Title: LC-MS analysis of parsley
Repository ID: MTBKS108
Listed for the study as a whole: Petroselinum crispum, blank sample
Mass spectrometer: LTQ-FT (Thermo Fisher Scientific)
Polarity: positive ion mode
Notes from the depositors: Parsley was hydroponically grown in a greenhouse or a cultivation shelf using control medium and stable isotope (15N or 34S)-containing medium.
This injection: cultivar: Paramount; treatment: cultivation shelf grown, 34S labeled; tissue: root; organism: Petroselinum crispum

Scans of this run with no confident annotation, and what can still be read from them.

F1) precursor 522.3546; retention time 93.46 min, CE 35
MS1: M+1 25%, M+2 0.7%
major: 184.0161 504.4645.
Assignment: Ion formula probably C26H53NO7P+. This scan alone may not settle the call. Some main peaks are unassigned, so the spectrum may be mixed.

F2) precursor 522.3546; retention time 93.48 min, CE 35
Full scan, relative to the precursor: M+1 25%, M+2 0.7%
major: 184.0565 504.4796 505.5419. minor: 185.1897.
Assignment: Ion formula probably C26H53NO7P+. This scan alone may not settle the call. Some main peaks are unassigned, so the spectrum may be mixed.

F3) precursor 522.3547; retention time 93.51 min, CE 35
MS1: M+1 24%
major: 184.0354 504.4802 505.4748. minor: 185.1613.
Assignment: Ion formula probably C26H53NO7P+. This scan alone may not settle the call. Some main peaks are unassigned, so the spectrum may be mixed.

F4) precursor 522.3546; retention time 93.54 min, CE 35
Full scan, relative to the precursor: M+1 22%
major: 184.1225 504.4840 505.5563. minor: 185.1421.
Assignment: Ion formula probably C26H53NO7P+. This scan alone may not settle the call. Some main peaks are unassigned, so the spectrum may be mixed.

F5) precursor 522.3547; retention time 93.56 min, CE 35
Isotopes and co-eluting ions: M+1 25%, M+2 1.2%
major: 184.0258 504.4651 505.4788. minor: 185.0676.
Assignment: Ion formula probably C26H53NO7P+. This scan alone may not settle the call. Some main peaks are unassigned, so the spectrum may be mixed.

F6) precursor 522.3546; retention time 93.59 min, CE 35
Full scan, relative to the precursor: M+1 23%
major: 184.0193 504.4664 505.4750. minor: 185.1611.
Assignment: Ion formula probably C26H53NO7P+. This scan alone may not settle the call. Some main peaks are unassigned, so the spectrum may be mixed.

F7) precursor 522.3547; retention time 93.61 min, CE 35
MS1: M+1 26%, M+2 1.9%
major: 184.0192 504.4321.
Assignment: Ion formula probably C26H53NO7P+. This scan alone may not settle the call. Some main peaks are unassigned, so the spectrum may be mixed.

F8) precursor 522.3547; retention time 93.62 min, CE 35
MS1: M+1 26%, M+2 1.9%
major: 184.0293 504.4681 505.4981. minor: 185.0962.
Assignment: Ion formula probably C26H53NO7P+. This scan alone may not settle the call. Some main peaks are unassigned, so the spectrum may be mixed.

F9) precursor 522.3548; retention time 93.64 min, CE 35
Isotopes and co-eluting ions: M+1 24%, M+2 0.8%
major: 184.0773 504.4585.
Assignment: Ion formula probably C26H53NO7P+. Some main peaks are unassigned, so the spectrum may be mixed.

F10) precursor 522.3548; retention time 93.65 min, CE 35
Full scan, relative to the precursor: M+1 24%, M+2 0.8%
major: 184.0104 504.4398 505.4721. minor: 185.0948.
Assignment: Ion formula probably C26H53NO7P+. This scan alone may not settle the call. Some main peaks are unassigned, so the spectrum may be mixed.

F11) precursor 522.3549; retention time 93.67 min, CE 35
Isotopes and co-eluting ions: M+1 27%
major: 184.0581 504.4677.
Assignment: Ion formula probably C26H53NO7P+. This scan alone may not settle the call. Some main peaks are unassigned, so the spectrum may be mixed.

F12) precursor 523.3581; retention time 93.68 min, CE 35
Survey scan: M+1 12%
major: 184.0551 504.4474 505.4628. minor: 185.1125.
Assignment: Ion formula probably C26H53NO7P+. The selected precursor is its M+1 isotope peak.

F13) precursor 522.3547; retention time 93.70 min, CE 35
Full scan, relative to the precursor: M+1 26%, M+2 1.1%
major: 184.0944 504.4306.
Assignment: Ion formula probably C26H53NO7P+. This scan alone may not settle the call. Some main peaks are unassigned, so the spectrum may be mixed.

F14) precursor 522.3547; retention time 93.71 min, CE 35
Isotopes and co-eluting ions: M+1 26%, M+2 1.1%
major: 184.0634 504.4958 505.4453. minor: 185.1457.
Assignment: Ion formula probably C26H53NO7P+. This scan alone may not settle the call. Some main peaks are unassigned, so the spectrum may be mixed.

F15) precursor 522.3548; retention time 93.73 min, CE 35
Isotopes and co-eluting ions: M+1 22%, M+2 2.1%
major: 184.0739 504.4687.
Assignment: Ion formula probably C26H53NO7P+. Some main peaks are unassigned, so the spectrum may be mixed.

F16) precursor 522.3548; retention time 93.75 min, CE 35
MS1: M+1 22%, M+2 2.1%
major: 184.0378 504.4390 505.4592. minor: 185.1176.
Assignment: Ion formula probably C26H53NO7P+. This scan alone may not settle the call. Some main peaks are unassigned, so the spectrum may be mixed.

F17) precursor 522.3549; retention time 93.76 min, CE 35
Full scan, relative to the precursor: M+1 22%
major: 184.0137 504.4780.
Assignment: Ion formula probably C26H53NO7P+. This scan alone may not settle the call. Some main peaks are unassigned, so the spectrum may be mixed.

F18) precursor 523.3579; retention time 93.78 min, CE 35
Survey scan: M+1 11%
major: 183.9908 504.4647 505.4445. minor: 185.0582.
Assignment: Ion formula probably C26H53NO7P+. The selected precursor is its M+1 isotope peak.

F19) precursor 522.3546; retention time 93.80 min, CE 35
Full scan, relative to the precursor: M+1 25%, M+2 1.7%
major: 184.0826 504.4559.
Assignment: Ion formula probably C26H53NO7P+. This scan alone may not settle the call. Some main peaks are unassigned, so the spectrum may be mixed.

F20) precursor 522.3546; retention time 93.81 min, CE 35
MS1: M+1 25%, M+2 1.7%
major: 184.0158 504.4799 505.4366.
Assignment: Ion formula probably C26H53NO7P+. This scan alone may not settle the call. Some main peaks are unassigned, so the spectrum may be mixed.

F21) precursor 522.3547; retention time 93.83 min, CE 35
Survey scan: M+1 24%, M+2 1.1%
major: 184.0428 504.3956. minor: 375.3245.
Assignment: Ion formula probably C26H53NO7P+. This scan alone may not settle the call. Some main peaks are unassigned, so the spectrum may be mixed.

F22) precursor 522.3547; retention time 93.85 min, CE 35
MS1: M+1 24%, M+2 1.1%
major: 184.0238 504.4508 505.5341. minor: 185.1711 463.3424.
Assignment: Ion formula probably C26H53NO7P+. This scan alone may not settle the call. Some main peaks are unassigned, so the spectrum may be mixed.
